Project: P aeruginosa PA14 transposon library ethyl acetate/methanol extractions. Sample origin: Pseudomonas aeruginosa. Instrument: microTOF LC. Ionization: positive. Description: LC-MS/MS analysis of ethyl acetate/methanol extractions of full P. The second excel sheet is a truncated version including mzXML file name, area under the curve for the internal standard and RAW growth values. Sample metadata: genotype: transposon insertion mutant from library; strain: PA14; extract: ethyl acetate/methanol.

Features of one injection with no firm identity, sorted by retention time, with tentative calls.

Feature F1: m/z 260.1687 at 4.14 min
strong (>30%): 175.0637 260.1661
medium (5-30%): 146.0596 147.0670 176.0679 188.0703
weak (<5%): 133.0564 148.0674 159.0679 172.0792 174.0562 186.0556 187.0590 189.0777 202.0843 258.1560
Ion C16H22NO2+, likely [M+H]+ of C16H21NO2; structure open.
Chance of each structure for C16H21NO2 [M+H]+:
- 2-heptyl-3-hydroxy-4(1H)-Quinolone, CCCCCCCc1nc2ccccc2c(O)c1O, p=0.25
- other, p=0.75

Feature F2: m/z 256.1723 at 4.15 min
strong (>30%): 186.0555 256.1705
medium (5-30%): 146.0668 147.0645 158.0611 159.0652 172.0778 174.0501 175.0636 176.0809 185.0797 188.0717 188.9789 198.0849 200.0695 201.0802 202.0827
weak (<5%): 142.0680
Tentative composition C17H22NO+. This scan alone may not settle the call. Some main peaks are unassigned, so the spectrum may be mixed.

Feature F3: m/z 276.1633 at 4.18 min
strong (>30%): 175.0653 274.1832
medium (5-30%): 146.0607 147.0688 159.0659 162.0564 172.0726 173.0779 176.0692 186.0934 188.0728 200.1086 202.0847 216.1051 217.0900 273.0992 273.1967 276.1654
Tentative composition C16H22NO3+. This scan alone may not settle the call. Some main peaks are unassigned, so the spectrum may be mixed.
